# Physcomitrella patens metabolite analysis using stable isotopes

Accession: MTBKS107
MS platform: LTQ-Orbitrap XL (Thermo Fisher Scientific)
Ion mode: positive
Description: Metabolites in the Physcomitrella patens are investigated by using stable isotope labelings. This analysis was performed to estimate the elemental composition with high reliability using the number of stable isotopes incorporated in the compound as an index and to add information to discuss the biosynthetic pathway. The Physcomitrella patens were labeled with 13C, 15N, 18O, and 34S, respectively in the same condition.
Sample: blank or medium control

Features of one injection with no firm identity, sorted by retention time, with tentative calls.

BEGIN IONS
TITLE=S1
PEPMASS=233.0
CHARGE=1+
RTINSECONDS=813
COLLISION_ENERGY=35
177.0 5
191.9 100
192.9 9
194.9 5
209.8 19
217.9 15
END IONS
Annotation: Likely inorganic or metal-containing ion.

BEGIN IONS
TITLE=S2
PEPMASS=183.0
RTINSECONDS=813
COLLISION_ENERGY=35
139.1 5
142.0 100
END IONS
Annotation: Likely inorganic or metal-containing ion. This scan alone may not settle the call.

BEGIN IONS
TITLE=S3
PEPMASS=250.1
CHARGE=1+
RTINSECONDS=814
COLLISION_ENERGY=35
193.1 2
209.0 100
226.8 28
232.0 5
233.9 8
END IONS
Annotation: Likely inorganic or metal-containing ion. This scan alone may not settle the call.

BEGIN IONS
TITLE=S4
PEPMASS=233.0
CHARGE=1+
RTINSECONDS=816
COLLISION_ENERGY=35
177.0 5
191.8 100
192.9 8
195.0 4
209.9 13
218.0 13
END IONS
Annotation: Likely inorganic or metal-containing ion. This scan alone may not settle the call.

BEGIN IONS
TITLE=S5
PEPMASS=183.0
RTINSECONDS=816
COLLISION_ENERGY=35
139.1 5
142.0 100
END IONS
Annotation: Likely inorganic or metal-containing ion.

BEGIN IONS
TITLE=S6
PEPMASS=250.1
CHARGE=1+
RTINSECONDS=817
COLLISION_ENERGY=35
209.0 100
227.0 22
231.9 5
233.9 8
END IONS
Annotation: Likely inorganic or metal-containing ion. This scan alone may not settle the call.

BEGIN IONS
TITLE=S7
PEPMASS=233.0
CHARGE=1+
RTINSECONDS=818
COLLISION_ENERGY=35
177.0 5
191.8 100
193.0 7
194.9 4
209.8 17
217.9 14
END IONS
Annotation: Likely inorganic or metal-containing ion. This scan alone may not settle the call.

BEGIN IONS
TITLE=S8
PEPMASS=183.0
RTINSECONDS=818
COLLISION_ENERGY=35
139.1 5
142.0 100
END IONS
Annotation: Likely inorganic or metal-containing ion.

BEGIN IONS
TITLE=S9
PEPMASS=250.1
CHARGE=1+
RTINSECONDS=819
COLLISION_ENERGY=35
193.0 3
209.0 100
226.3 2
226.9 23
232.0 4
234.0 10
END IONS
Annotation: Likely inorganic or metal-containing ion.

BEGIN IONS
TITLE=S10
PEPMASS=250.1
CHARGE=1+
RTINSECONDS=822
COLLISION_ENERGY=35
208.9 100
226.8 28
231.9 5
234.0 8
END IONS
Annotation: Likely inorganic or metal-containing ion.

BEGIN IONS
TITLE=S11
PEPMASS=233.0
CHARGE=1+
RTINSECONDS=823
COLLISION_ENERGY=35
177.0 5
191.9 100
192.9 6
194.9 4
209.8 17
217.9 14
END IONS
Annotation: Likely inorganic or metal-containing ion.

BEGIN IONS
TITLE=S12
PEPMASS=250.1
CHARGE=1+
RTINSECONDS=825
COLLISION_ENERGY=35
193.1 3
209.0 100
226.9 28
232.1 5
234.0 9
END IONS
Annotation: Likely inorganic or metal-containing ion.

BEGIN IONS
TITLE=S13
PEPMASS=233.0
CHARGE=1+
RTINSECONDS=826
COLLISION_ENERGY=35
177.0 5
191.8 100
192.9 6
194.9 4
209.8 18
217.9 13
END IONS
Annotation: Likely inorganic or metal-containing ion. This scan alone may not settle the call.

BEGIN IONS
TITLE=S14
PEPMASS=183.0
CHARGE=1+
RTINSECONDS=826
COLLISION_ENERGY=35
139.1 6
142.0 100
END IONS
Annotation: Likely inorganic or metal-containing ion.

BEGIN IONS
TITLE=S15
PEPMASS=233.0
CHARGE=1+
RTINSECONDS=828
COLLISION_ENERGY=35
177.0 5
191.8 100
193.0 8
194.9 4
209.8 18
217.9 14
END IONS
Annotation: Likely inorganic or metal-containing ion.

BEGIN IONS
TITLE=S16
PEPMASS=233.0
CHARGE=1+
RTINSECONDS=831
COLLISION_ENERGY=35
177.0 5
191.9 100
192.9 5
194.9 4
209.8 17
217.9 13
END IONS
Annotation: Likely inorganic or metal-containing ion. This scan alone may not settle the call.

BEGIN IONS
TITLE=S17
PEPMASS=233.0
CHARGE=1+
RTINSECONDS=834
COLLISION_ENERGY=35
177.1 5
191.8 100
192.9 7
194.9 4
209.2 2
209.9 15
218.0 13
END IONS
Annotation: Likely inorganic or metal-containing ion. This scan alone may not settle the call.

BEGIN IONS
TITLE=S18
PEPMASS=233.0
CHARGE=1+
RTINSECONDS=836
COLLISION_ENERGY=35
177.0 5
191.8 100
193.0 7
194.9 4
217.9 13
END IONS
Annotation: Likely inorganic or metal-containing ion. This scan alone may not settle the call.

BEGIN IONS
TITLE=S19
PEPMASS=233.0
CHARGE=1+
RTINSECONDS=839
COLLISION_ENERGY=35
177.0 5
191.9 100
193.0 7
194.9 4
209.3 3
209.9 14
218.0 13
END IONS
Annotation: Likely inorganic or metal-containing ion.

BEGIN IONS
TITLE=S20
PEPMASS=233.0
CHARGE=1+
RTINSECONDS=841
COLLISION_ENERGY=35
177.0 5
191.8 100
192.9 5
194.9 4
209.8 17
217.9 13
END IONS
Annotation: Likely inorganic or metal-containing ion. This scan alone may not settle the call.

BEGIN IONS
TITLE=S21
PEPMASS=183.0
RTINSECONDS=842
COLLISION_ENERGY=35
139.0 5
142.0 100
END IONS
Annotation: Likely inorganic or metal-containing ion.

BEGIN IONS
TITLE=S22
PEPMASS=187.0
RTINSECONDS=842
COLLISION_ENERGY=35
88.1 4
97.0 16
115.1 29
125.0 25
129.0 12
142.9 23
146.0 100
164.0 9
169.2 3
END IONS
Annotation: Likely inorganic or metal-containing ion. This scan alone may not settle the call.

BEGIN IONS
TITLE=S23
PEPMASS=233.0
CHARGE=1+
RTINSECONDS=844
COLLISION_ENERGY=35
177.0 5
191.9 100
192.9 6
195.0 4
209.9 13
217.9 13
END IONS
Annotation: Likely inorganic or metal-containing ion.

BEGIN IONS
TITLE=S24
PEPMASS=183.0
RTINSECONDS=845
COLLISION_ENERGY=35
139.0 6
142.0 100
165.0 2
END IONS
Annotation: Likely inorganic or metal-containing ion.

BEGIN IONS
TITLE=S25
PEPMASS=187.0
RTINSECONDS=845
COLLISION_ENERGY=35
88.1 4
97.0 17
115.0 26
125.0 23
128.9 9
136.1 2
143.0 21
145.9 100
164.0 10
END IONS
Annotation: Likely inorganic or metal-containing ion. This scan alone may not settle the call.

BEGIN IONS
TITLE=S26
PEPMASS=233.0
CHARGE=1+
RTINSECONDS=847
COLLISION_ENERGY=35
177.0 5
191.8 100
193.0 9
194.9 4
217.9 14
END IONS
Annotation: Likely inorganic or metal-containing ion. This scan alone may not settle the call.

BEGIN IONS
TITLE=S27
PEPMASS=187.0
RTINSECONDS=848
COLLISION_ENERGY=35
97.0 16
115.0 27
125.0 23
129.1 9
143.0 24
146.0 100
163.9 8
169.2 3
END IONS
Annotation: Likely inorganic or metal-containing ion. This scan alone may not settle the call.

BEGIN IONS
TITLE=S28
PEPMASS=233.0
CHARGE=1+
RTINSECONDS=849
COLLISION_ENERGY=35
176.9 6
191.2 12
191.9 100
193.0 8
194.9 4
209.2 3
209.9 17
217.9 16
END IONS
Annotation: Likely inorganic or metal-containing ion. This scan alone may not settle the call.

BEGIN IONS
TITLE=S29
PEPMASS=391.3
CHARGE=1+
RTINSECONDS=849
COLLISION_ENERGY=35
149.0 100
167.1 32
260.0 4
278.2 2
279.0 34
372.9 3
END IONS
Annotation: Tentative composition C24H39O4+.
